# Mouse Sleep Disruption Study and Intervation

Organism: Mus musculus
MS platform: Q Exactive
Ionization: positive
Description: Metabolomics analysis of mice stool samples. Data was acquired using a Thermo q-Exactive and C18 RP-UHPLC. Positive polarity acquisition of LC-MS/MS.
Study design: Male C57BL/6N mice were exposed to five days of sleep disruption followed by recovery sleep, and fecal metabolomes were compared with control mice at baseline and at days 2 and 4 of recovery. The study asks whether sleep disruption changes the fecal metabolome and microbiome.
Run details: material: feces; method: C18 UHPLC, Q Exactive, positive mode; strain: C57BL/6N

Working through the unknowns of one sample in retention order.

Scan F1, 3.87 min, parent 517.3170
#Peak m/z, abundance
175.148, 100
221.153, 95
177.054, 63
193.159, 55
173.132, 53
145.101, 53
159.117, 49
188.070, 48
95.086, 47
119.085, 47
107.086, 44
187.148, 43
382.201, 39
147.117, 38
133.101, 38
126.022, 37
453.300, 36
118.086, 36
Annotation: C30H45O7+; most likely C30H44O7 as [M+H]+. No structure assigned. Confidence 0.84.
Fragment ions: 95.086 C7H11+; 107.086 C8H11+; 119.085 C9H11+; 133.101 C10H13+; 145.101 C11H13+; 147.117 C11H15+; 159.117 C12H15+; 173.132 C13H17+; 175.148 C13H19+; 177.054 C10H9O3+; 187.148 C14H19+; 193.159 C13H21O+; 221.153 C14H21O2+; 453.300 C29H41O4+ (loss of CH2O2 + H2O)

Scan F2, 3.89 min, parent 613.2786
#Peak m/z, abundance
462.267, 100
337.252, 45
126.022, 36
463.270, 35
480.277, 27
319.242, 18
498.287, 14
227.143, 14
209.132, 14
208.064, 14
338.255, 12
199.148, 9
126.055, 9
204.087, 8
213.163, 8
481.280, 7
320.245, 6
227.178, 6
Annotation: Tentatively 3-Sulfocholyltaurine, CC(CCC(=O)NCCS(=O)(=O)O)C1CCC2C3C(O)CC4CC(OS(=O)(=O)O)CCC4(C)C3CC(O)C12C or a related isomer (C26H45NO10S2, [M+NH4]+). Confidence 0.52.
Fragment ions: 126.022 C2H8NO3S+; 126.055 C6H8NO2+; 199.148 C15H19+; 208.064 C7H14NO4S+; 213.163 C16H21+; 227.143 C16H19O+; 227.178 C17H23+
Chance of each structure for C26H45NO10S2 [M+NH4]+: 3-Sulfocholyltaurine, CC(CCC(=O)NCCS(=O)(=O)O)C1CCC2C3C(O)CC4CC(OS(=O)(=O)O)CCC4(C)C3CC(O)C12C (24%); CC(CCC(=O)NCCS(=O)(=O)O)C1CCC2C3C(OS(=O)(=O)O)CC4CC(O)CCC4(C)C3CC(O)C12C (14%); CC(CCC(=O)NCCS(=O)(=O)O)C1CCC2C3C(O)CC4CC(O)CCC4(C)C3CC(OS(=O)(=O)O)C12C (in silico) (3%); other (59%)

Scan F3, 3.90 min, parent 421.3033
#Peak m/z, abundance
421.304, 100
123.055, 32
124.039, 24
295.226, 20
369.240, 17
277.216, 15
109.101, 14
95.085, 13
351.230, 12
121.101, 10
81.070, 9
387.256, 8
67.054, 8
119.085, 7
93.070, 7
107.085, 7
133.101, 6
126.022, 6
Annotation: C22H42N2NaO4+; most likely C22H42N2O4 as [M+Na]+. No structure assigned. Another ion of the same compound would help confirm this. Confidence 0.86.
Fragment ions: 67.054 C5H7+; 81.070 C6H9+; 93.070 C7H9+; 95.085 C7H11+; 107.085 C8H11+; 109.101 C8H13+; 119.085 C9H11+; 121.101 C9H13+; 123.055 C6H7N2O+; 124.039 C6H6NO2+; 133.101 C10H13+; 277.216 C18H29O2+; 295.226 C18H31O3+; 421.304 C22H42N2NaO4+ (precursor)

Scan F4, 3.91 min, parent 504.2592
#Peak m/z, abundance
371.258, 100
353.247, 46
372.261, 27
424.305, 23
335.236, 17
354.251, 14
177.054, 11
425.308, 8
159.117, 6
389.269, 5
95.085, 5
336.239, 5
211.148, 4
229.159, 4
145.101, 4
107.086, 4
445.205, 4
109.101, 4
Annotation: Ion formula probably C24H42NO8S+.

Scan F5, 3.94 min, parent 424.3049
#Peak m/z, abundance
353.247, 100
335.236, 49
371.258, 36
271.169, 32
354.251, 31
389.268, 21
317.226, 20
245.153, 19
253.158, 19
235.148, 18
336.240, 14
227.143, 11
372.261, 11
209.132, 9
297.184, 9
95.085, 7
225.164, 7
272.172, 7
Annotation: [M+NH4]+ of C24H38O5; best candidate, uncertain: 7-Ketodeoxycholic acid, CC(CCC(=O)O)C1CCC2C3C(=O)CC4CC(O)CCC4(C)C3CC(O)C12C. Confidence 0.67.
Fragment ions: 95.085 C7H11+; 209.132 C16H17+; 225.164 C17H21+; 227.143 C16H19O+; 335.236 C24H31O+ (loss of H11NO4); 353.247 C24H33O2+ (loss of H9NO3); 371.258 C24H35O3+ (loss of 2 H2O + NH3); 389.268 C24H37O4+ (loss of H2O + NH3)
Chance of each structure for C24H38O5 [M+NH4]+: 7-Ketodeoxycholic acid, CC(CCC(=O)O)C1CCC2C3C(=O)CC4CC(O)CCC4(C)C3CC(O)C12C (67%); other (33%)

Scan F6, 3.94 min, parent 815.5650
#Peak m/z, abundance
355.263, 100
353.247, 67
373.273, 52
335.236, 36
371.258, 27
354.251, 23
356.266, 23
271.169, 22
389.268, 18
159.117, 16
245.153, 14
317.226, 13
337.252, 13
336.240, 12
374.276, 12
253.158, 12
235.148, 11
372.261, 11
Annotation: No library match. No formula scored well. By mass alone: 159.117 C12H15+.

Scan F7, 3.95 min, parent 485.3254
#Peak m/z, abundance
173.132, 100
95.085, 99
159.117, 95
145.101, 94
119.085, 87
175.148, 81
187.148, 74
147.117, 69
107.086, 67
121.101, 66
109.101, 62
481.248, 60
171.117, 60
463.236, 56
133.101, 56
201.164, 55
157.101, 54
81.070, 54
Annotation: C30H45O5+; most likely C30H44O5 as [M+H]+. No structure assigned. Confidence 0.83.
Fragment ions: 81.070 C6H9+; 95.085 C7H11+; 107.086 C8H11+; 109.101 C8H13+; 119.085 C9H11+; 121.101 C9H13+; 133.101 C10H13+; 145.101 C11H13+; 147.117 C11H15+; 157.101 C12H13+; 159.117 C12H15+; 171.117 C13H15+; 173.132 C13H17+; 175.148 C13H19+; 187.148 C14H19+; 201.164 C15H21+

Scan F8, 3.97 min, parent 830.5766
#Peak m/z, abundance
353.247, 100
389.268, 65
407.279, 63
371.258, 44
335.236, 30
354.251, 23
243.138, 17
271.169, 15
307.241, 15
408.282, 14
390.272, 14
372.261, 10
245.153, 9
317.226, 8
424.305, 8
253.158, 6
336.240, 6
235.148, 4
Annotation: [2M+NH4]+ of C24H38O5; probably 3-Dehydrocholic acid, CC(CCC(=O)O)C1CCC2C3C(O)CC4CC(=O)CCC4(C)C3CC(O)C12C or a near isomer. Another ion of the same compound would help confirm this. Confidence 0.82.
Fragment ions: 235.148 C18H19+; 243.138 C16H19O2+; 245.153 C16H21O2+; 253.158 C18H21O+; 271.169 C18H23O2+; 307.241 C23H31+; 317.226 C24H29+; 335.236 C24H31O+; 353.247 C24H33O2+; 371.258 C24H35O3+; 389.268 C24H37O4+; 407.279 C24H39O5+; 424.305 C24H42NO5+

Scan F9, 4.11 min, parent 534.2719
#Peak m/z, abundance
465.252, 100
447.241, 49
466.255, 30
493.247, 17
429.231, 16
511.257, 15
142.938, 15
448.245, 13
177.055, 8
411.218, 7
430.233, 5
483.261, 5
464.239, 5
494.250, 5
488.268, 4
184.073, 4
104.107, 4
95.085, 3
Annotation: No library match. Formula candidates: C25H44NO9S+, score 0.36.

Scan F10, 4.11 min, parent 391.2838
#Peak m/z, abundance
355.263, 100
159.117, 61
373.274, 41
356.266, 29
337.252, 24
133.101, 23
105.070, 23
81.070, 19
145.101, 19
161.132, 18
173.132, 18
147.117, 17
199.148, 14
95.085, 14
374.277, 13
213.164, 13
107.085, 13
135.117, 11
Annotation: [M+H-H2O]+ of C24H40O5; probably cholic acid, CC(CCC(=O)O)C1CCC2C3C(O)CC4CC(O)CCC4(C)C3CC(O)C12C or a near isomer. Confidence 0.73.
Fragment ions: 81.070 C6H9+; 95.085 C7H11+; 105.070 C8H9+; 107.085 C8H11+; 133.101 C10H13+; 135.117 C10H15+; 145.101 C11H13+; 147.117 C11H15+; 159.117 C12H15+; 161.132 C12H17+; 173.132 C13H17+; 199.148 C15H19+; 213.164 C16H21+; 337.252 C24H33O+ (loss of 3 H2O); 355.263 C24H35O2+ (loss of 2 H2O); 373.274 C24H37O3+ (loss of H2O)
Chance of each structure: cholic acid, CC(CCC(=O)O)C1CCC2C3C(O)CC4CC(O)CCC4(C)C3CC(O)C12C as [M+H-H2O]+ (35%); CC(CCC(=O)O)C1CCC2C3CCC4CC(O)CCC4(C)C34OC4CC12C as [M+H]+ (4%); 3beta-Hydroxy-11-oxo-5beta-cholan-24-oic Acid, CC(CCC(=O)O)C1CCC2C3CCC4CC(O)CCC4(C)C3C(=O)CC12C as [M+H]+ (4%); CC(CCC(=O)O)C1CCC2C3C(O)CC4CC(O)CCC4(C)C3C(O)CC12C as [M+H-H2O]+ (4%); 3alpha,12alpha,15alpha-Trihydroxy-5beta-cholan-24-oic Acid, CC(CCC(=O)O)C1CC(O)C2C3CCC4CC(O)CCC4(C)C3CC(O)C12C as [M+H-H2O]+ (4%); other (49%)

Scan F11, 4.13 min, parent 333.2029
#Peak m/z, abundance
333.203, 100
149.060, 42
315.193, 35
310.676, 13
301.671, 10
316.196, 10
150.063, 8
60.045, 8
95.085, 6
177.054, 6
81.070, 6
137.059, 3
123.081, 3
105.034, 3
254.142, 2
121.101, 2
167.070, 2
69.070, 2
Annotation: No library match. No formula scored well. Mass differences fit H2O to 315.193. By mass alone: 123.081 C8H11O+, 121.101 C9H13+, 95.085 C7H11+, 81.070 C6H9+, 69.070 C5H9+, 60.045 C2H6NO+.

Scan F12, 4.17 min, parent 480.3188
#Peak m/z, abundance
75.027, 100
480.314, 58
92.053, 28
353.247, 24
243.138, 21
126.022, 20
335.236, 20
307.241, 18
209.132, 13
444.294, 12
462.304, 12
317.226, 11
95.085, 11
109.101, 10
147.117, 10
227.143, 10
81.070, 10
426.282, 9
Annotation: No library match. No formula scored well. By mass alone: 147.117 C11H15+, 109.101 C8H13+, 95.085 C7H11+, 81.070 C6H9+.

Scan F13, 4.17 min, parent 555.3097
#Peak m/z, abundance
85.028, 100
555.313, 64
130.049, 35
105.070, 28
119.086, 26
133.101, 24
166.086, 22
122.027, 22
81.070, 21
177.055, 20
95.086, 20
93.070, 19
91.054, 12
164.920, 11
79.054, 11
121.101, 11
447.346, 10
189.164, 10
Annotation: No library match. Formula candidates: C28H47N2O7S+, score 0.25. By mass alone: 133.101 C10H13+, 130.049 C5H8NO3+, 121.101 C9H13+, 119.086 C9H11+, 105.070 C8H9+, 95.086 C7H11+, 93.070 C7H9+, 91.054 C7H7+, 85.028 C4H5O2+, 81.070 C6H9+, 79.054 C6H7+.

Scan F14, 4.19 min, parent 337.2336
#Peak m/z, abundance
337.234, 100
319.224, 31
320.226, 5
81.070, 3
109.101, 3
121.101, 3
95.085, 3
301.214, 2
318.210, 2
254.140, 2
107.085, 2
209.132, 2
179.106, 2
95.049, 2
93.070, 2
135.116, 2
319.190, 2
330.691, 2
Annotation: C18H34NaO4+; most likely C18H34O4 as [M+Na]+. No structure assigned. This scan alone may not settle the call. Confidence 0.89.
Fragment ions: 81.070 C6H9+; 93.070 C7H9+; 95.049 C6H7O+; 95.085 C7H11+; 107.085 C8H11+; 109.101 C8H13+; 121.101 C9H13+; 135.116 C10H15+; 179.106 C11H15O2+; 319.224 C18H32NaO3+ (loss of H2O); 337.234 C18H34NaO4+ (precursor)

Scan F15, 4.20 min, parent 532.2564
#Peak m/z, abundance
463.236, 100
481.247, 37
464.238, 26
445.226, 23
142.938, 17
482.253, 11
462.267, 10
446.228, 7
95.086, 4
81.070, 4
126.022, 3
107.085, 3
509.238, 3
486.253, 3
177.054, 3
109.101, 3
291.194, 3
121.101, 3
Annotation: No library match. Formula candidates: C25H42NO9S+, score 0.49.

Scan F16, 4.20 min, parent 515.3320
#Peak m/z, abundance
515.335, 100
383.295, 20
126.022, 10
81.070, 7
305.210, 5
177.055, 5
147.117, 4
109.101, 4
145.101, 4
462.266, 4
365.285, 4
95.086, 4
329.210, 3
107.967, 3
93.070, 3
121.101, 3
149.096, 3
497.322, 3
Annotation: Ion formula probably C29H48NaO6+. This scan alone may not settle the call. Confidence 0.68.
Fragment ions: 81.070 C6H9+; 93.070 C7H9+; 95.086 C7H11+; 109.101 C8H13+; 121.101 C9H13+; 145.101 C11H13+; 147.117 C11H15+; 149.096 C10H13O+; 177.055 C10H9O3+; 365.285 C26H37O+; 383.295 C26H39O2+; 497.322 C29H46NaO5+ (loss of H2O); 515.335 C29H48NaO6+ (precursor)

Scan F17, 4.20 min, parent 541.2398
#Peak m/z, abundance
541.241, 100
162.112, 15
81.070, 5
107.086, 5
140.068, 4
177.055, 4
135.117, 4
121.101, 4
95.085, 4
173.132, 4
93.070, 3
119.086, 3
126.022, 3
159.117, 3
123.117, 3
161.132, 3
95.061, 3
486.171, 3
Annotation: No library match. No formula scored well. By mass alone: 173.132 C13H17+, 162.112 C7H16NO3+, 161.132 C12H17+, 159.117 C12H15+, 135.117 C10H15+, 123.117 C9H15+, 121.101 C9H13+, 119.086 C9H11+, 107.086 C8H11+, 95.085 C7H11+, 95.061 C5H7N2+, 93.070 C7H9+, 81.070 C6H9+.

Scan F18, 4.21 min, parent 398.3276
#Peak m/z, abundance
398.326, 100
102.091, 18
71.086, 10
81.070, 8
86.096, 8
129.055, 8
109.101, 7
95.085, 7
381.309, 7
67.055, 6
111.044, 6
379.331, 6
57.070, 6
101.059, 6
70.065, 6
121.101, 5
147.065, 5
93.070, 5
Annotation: Ion formula probably C23H44NO4+. This scan alone may not settle the call. Confidence 0.84.
Fragment ions: 57.070 C4H9+; 67.055 C5H7+; 70.065 C4H8N+; 71.086 C5H11+; 81.070 C6H9+; 86.096 C5H12N+; 93.070 C7H9+; 95.085 C7H11+; 101.059 C5H9O2+; 102.091 C5H12NO+; 109.101 C8H13+; 111.044 C6H7O2+; 121.101 C9H13+; 129.055 C6H9O3+; 147.065 C6H11O4+; 398.326 C23H44NO4+ (precursor)

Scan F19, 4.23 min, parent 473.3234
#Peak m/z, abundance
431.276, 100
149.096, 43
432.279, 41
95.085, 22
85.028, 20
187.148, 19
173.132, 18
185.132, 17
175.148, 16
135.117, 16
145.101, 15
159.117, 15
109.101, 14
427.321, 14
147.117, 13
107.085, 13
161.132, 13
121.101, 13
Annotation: C29H45O5+; most likely C29H44O5 as [M+H]+. No structure assigned. Confidence 0.83.
Fragment ions: 85.028 C4H5O2+; 95.085 C7H11+; 107.085 C8H11+; 109.101 C8H13+; 121.101 C9H13+; 135.117 C10H15+; 145.101 C11H13+; 147.117 C11H15+; 149.096 C10H13O+; 159.117 C12H15+; 161.132 C12H17+; 173.132 C13H17+; 175.148 C13H19+; 185.132 C14H17+; 187.148 C14H19+; 427.321 C28H43O3+ (loss of CH2O2)

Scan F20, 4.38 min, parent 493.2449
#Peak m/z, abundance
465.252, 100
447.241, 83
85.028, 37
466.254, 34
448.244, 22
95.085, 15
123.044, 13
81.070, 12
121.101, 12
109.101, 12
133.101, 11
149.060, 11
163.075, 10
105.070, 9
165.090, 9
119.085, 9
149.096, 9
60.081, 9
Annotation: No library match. No formula scored well. Mass differences fit CO to 465.252, CH2O2 to 447.241. By mass alone: 133.101 C10H13+, 121.101 C9H13+, 119.085 C9H11+, 109.101 C8H13+, 105.070 C8H9+, 95.085 C7H11+, 85.028 C4H5O2+, 81.070 C6H9+, 60.081 C3H10N+. Often a marker: 85.028 (the acylcarnitine marker); isomers are possible.

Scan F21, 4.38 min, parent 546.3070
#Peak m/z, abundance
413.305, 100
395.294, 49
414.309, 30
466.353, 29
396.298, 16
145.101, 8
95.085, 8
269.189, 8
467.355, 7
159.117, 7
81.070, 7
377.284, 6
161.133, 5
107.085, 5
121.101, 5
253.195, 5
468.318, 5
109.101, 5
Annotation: The ion is C27H48NO8S+.

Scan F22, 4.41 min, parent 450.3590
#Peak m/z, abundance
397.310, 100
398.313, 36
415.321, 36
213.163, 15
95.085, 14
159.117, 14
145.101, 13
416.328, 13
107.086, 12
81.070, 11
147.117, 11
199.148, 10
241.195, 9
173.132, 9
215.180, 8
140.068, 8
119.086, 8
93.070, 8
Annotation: C27H48NO4+; most likely C27H44O4 as [M+NH4]+. No structure assigned. Confidence 0.90.
Fragment ions: 81.070 C6H9+; 93.070 C7H9+; 95.085 C7H11+; 107.086 C8H11+; 119.086 C9H11+; 145.101 C11H13+; 147.117 C11H15+; 159.117 C12H15+; 173.132 C13H17+; 199.148 C15H19+; 213.163 C16H21+; 215.180 C16H23+; 241.195 C18H25+; 397.310 C27H41O2+ (loss of 2 H2O + NH3); 415.321 C27H43O3+ (loss of H2O + NH3); 416.328 C27H44O3+•
Chance of each structure for C27H44O4 [M+NH4]+: 3beta,7alpha-Dihydroxy-5-cholestenoate, CC(CCCC(C)C1CCC2C3C(O)C=C4CC(O)CCC4(C)C3CCC12C)C(=O)O (17%); CC(CCCC(C)C1CCC2C3=CCC4CC(O)CCC4(C)C3CC(O)C21C)C(=O)O (in silico) (3%); other (80%)

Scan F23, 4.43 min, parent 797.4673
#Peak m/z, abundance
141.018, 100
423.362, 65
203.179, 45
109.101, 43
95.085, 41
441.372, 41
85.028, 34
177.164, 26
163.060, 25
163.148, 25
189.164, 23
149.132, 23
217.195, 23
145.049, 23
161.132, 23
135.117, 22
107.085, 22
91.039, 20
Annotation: Tentatively Soyasaponin III, CC1(C)CC(O)C2(C)CCC3(C)C(=CCC4C5(C)CCC(OC6OC(C(=O)O)C(O)C(O)C6OC6OC(CO)C(O)C(O)C6O)C(C)(CO)C5CCC43C)C2C1 or a related isomer (C42H68O14, [M+H]+). Confidence 0.52.
Fragment ions: 85.028 C4H5O2+; 91.039 C3H7O3+; 95.085 C7H11+; 107.085 C8H11+; 109.101 C8H13+; 135.117 C10H15+; 141.018 C6H5O4+; 145.049 C6H9O4+; 149.132 C11H17+; 161.132 C12H17+; 163.060 C6H11O5+; 163.148 C12H19+; 177.164 C13H21+; 189.164 C14H21+; 203.179 C15H23+; 217.195 C16H25+; 423.362 C30H47O+; 441.372 C30H49O2+
Chance of each structure for C42H68O14 [M+H]+: Soyasaponin III, CC1(C)CC(O)C2(C)CCC3(C)C(=CCC4C5(C)CCC(OC6OC(C(=O)O)C(O)C(O)C6OC6OC(CO)C(O)C(O)C6O)C(C)(CO)C5CCC43C)C2C1 (29%); other (71%)

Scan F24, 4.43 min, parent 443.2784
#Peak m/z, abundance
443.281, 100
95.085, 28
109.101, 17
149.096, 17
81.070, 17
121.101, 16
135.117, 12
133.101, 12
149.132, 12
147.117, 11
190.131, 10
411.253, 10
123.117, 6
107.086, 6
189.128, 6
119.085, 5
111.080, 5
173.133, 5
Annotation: Ion formula probably C27H39O5+. Another ion of the same compound would help confirm this. Confidence 0.61.
Fragment ions: 81.070 C6H9+; 95.085 C7H11+; 107.086 C8H11+; 109.101 C8H13+; 111.080 C7H11O+; 119.085 C9H11+; 121.101 C9H13+; 123.117 C9H15+; 133.101 C10H13+; 135.117 C10H15+; 147.117 C11H15+; 149.096 C10H13O+; 149.132 C11H17+; 173.133 C13H17+; 189.128 C13H17O+; 411.253 C26H35O4+ (loss of CH4O); 443.281 C27H39O5+ (precursor)

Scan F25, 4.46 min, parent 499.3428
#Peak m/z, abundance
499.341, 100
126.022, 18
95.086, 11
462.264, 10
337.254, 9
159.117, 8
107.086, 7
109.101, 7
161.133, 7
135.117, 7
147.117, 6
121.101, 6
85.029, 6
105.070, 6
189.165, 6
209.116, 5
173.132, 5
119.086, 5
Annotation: Ion formula probably C31H47O5+. This scan alone may not settle the call. Confidence 0.85.
Fragment ions: 85.029 C4H5O2+; 95.086 C7H11+; 105.070 C8H9+; 107.086 C8H11+; 109.101 C8H13+; 119.086 C9H11+; 121.101 C9H13+; 135.117 C10H15+; 147.117 C11H15+; 159.117 C12H15+; 161.133 C12H17+; 173.132 C13H17+; 189.165 C14H21+; 337.254 C24H33O+; 499.341 C31H47O5+ (precursor)
